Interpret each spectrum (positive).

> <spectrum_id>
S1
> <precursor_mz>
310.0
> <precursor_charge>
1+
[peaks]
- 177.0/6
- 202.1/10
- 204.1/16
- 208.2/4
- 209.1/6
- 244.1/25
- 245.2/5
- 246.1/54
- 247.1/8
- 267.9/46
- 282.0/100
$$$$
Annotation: Likely inorganic or metal-containing ion. This scan alone may not settle the call. tR 55.4 min. Collision energy 35.

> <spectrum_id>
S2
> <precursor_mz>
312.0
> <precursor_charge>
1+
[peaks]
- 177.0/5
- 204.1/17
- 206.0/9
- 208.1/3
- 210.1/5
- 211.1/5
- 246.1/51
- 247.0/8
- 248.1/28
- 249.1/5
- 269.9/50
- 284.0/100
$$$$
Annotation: Likely inorganic or metal-containing ion. This scan alone may not settle the call. tR 55.4 min. Collision energy 35.

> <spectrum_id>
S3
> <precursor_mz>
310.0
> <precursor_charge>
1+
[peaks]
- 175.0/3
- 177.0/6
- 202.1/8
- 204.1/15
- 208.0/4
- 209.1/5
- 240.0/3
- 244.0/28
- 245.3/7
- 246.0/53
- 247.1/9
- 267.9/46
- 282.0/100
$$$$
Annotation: Likely inorganic or metal-containing ion. tR 55.4 min. Collision energy 35.

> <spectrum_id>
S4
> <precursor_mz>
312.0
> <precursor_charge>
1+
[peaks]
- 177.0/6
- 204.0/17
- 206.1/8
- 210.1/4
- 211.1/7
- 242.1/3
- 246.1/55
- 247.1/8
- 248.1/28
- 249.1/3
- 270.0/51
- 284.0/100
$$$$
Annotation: Likely inorganic or metal-containing ion. This scan alone may not settle the call. tR 55.4 min. Collision energy 35.

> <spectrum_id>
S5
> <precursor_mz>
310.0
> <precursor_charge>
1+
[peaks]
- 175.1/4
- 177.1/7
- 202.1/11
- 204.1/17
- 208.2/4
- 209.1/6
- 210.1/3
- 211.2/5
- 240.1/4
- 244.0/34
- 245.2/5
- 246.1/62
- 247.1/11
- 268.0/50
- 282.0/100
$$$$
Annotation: Likely inorganic or metal-containing ion. This scan alone may not settle the call. tR 55.4 min. Collision energy 35.

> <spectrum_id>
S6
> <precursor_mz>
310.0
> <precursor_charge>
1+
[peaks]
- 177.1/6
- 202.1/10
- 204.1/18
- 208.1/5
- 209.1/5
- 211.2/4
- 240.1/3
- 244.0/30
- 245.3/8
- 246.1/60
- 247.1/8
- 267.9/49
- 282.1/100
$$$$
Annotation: Likely inorganic or metal-containing ion. This scan alone may not settle the call. tR 55.5 min. Collision energy 35.

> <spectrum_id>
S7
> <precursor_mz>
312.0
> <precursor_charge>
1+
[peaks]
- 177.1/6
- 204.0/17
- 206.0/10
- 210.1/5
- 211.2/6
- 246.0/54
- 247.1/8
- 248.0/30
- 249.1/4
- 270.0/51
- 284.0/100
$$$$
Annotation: Likely inorganic or metal-containing ion. This scan alone may not settle the call. tR 55.5 min. Collision energy 35.

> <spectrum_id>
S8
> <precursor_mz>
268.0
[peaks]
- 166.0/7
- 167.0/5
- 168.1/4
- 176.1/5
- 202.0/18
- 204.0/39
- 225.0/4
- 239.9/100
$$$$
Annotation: Likely inorganic or metal-containing ion. tR 55.5 min. Collision energy 35.

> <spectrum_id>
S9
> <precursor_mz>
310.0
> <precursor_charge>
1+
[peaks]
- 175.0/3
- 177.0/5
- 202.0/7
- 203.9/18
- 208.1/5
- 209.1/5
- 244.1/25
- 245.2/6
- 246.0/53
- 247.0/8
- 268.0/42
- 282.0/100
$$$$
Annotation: Likely inorganic or metal-containing ion. This scan alone may not settle the call. tR 55.5 min. Collision energy 35.

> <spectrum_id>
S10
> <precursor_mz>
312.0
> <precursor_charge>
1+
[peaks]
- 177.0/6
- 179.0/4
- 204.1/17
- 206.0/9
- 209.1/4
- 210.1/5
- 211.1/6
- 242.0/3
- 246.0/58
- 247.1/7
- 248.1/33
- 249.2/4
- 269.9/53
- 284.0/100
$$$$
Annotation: Likely inorganic or metal-containing ion. This scan alone may not settle the call. tR 55.5 min. Collision energy 35.

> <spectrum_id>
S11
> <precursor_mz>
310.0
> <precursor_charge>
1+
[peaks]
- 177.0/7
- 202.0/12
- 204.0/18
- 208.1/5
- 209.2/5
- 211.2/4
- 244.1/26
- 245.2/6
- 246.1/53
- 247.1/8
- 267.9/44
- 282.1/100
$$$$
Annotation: Likely inorganic or metal-containing ion. This scan alone may not settle the call. tR 55.5 min. Collision energy 35.

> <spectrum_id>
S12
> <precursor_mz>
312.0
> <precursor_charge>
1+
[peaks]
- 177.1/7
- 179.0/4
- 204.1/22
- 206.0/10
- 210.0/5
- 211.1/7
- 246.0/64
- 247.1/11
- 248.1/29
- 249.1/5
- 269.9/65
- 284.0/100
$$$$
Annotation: Likely inorganic or metal-containing ion. This scan alone may not settle the call. tR 55.5 min. Collision energy 35.

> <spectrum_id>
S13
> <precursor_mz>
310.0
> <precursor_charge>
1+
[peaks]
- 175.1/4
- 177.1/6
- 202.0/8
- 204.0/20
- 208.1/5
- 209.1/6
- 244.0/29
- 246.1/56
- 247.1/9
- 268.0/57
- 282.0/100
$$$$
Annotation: Likely inorganic or metal-containing ion. This scan alone may not settle the call. tR 55.5 min. Collision energy 35.

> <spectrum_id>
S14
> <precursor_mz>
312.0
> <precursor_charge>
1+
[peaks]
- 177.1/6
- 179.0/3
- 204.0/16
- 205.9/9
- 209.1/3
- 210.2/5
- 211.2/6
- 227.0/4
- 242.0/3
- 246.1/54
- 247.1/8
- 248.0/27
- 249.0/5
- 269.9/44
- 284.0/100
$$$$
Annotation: Likely inorganic or metal-containing ion. This scan alone may not settle the call. tR 55.5 min. Collision energy 35.

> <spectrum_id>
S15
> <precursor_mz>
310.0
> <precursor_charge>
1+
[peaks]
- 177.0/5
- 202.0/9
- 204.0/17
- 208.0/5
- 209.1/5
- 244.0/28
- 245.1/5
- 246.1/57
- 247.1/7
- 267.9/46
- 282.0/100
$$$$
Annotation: Likely inorganic or metal-containing ion. This scan alone may not settle the call. tR 55.6 min. Collision energy 35.

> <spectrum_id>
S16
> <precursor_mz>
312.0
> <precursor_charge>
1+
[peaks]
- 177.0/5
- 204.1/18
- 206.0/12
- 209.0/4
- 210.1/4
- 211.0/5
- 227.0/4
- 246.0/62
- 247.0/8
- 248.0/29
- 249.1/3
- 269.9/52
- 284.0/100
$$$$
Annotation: Likely inorganic or metal-containing ion. This scan alone may not settle the call. tR 55.6 min. Collision energy 35.

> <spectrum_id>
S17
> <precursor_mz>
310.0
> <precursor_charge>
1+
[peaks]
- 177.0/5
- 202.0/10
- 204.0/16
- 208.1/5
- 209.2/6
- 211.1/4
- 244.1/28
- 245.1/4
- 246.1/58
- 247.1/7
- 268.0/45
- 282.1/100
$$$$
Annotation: Likely inorganic or metal-containing ion. This scan alone may not settle the call. tR 55.6 min. Collision energy 35.

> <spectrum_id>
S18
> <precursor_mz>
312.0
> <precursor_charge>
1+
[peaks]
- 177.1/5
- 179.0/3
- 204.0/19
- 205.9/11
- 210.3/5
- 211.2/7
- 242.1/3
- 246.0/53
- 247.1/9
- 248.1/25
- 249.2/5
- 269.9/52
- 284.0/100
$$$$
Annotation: Likely inorganic or metal-containing ion. This scan alone may not settle the call. tR 55.6 min. Collision energy 35.

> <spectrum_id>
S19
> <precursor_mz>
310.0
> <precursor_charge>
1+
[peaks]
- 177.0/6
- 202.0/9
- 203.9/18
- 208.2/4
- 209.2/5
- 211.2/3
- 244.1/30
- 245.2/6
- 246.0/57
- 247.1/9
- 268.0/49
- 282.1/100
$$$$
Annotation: Likely inorganic or metal-containing ion. This scan alone may not settle the call. tR 55.6 min. Collision energy 35.

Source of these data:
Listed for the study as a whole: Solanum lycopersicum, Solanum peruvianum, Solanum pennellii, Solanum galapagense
MS platform: LTQ-FT (Thermo Fisher Scientific)
Sample metadata: organism: Solanum lycopersicum; tissue: fruit; cultivar: Micro-Tom
Title: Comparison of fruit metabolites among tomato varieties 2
